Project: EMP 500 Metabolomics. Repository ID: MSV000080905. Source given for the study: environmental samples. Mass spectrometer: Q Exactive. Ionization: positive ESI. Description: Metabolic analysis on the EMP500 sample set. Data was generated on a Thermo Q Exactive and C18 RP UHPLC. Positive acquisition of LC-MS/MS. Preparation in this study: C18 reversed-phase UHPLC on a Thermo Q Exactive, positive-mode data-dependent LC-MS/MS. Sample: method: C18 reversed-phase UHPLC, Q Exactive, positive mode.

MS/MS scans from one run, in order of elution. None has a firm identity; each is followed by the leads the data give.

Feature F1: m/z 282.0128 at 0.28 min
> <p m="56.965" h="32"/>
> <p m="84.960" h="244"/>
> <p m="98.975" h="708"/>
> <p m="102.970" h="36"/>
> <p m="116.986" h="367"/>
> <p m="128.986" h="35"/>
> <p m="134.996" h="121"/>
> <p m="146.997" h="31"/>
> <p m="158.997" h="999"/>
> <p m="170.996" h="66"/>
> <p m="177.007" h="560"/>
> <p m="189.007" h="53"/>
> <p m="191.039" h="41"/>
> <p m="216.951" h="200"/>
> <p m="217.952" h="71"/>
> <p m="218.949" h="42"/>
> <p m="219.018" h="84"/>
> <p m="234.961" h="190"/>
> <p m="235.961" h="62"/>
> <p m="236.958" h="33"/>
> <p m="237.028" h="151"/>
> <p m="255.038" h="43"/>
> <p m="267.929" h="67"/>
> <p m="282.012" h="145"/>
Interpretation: Likely calcium adduct ion: CaC6H12NO9+.

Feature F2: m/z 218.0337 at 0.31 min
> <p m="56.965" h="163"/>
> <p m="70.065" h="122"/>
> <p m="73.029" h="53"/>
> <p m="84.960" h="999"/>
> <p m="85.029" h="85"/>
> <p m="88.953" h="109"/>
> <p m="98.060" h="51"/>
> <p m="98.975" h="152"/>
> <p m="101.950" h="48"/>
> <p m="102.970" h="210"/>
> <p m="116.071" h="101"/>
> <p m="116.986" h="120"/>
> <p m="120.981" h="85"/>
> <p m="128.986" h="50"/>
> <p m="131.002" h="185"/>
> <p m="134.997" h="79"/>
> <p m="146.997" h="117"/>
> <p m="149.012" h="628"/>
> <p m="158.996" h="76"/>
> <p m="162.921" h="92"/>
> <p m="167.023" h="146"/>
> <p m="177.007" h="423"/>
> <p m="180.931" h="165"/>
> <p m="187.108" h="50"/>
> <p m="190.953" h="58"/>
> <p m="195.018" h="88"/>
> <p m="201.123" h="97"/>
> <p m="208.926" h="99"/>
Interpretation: Fragments with one fitting formula: 85.029 C4H5O2+, 73.029 C3H5O2+, 70.065 C4H8N+.

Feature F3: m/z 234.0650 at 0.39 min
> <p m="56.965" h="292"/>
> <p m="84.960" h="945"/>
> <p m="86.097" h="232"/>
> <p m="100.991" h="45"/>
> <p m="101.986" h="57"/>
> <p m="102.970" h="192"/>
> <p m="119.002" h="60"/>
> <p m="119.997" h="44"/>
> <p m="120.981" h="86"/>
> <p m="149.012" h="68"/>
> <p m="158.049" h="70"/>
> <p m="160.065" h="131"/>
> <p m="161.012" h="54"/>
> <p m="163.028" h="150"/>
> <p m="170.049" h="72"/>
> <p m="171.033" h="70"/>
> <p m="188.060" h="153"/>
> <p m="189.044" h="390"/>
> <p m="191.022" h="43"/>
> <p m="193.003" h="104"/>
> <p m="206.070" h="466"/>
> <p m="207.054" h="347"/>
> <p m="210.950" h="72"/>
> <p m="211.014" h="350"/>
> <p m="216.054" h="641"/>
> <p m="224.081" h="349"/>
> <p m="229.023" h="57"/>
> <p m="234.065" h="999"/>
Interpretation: Likely calcium adduct ion: CaC7H16NO5+.

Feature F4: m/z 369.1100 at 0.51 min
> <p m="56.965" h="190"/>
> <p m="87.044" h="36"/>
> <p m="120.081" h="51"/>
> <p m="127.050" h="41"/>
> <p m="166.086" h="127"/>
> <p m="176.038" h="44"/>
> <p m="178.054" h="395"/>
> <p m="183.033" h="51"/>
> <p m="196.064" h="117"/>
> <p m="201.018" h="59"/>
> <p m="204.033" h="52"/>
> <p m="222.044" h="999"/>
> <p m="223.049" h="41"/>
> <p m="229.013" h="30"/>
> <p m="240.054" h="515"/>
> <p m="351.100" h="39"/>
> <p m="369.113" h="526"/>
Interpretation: Fragments with one fitting formula: 120.081 C8H10N+. Formula candidates: C16H21N2O6S+ (89% of fragment height).

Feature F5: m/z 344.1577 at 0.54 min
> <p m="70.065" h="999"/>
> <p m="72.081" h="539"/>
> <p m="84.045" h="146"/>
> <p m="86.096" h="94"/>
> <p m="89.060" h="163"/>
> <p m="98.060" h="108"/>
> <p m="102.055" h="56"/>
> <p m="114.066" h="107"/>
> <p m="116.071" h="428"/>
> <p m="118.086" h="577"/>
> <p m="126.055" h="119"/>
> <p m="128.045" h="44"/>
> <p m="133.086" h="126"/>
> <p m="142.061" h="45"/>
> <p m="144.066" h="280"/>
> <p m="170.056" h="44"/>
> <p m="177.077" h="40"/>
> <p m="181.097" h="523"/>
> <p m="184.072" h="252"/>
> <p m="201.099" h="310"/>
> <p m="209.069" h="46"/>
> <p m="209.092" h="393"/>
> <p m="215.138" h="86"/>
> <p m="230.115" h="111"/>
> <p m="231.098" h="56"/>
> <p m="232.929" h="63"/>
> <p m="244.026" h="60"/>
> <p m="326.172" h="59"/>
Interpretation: Fragments with one fitting formula: 144.066 C6H10NO3+, 133.086 C6H13O3+, 118.086 C5H12NO2+, 116.071 C5H10NO2+, 102.055 C4H8NO2+, 89.060 C4H9O2+, 86.096 C5H12N+, 84.045 C4H6NO+, 72.081 C4H10N+, 70.065 C4H8N+. Possible markers: 89.060 (polyethylene glycol unit), 70.065 (proline immonium).

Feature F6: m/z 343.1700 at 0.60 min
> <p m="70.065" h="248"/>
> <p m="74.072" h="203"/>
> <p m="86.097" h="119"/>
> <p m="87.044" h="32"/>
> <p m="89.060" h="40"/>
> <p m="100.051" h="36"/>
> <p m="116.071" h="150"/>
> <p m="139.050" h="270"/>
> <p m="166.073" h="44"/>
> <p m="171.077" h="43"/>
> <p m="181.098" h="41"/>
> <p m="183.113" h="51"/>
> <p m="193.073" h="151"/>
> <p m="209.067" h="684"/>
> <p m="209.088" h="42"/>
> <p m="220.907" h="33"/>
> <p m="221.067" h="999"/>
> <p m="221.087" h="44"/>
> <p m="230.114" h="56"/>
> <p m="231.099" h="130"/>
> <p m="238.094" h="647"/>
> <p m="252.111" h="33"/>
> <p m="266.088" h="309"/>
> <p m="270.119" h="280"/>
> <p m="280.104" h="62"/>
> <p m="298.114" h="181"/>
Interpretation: Fragments with one fitting formula: 139.050 C6H7N2O2+, 116.071 C5H10NO2+, 86.097 C5H12N+, 74.072 C2H8N3+, 70.065 C4H8N+. Possible markers: 70.065 (proline immonium).

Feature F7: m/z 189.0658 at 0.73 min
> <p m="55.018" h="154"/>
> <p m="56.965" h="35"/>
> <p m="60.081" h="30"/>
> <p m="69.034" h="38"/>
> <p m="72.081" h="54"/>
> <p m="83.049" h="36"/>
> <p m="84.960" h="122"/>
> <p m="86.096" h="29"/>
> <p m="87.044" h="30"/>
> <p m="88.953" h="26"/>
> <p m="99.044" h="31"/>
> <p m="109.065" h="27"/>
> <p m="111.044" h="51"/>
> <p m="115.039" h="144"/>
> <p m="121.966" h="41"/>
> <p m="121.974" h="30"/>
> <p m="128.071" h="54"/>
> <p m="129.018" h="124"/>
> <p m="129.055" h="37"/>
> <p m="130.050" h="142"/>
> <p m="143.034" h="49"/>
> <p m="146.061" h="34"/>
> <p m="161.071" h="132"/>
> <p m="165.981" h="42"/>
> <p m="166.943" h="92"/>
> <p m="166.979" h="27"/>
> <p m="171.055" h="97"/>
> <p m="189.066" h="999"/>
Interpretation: Precursor loses H2O to 171.055, CO to 161.071, HNCO to 146.061. Fragments with one fitting formula: 87.044 C4H7O2+, 69.034 C4H5O+, 55.018 C3H3O+.

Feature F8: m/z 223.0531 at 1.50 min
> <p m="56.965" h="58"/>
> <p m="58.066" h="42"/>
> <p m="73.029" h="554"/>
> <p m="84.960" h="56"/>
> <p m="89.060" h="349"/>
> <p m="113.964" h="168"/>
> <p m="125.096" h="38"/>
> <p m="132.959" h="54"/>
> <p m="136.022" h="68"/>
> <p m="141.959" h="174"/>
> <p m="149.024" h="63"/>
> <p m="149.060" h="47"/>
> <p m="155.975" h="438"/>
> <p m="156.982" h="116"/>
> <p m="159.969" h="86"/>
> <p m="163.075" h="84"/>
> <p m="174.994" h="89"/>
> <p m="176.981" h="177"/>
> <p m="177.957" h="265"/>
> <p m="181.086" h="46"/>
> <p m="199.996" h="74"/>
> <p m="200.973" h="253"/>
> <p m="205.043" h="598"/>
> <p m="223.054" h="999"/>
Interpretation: Ion formula C10H11N2O2S+; adduct and structure open. This scan alone may not settle the call.
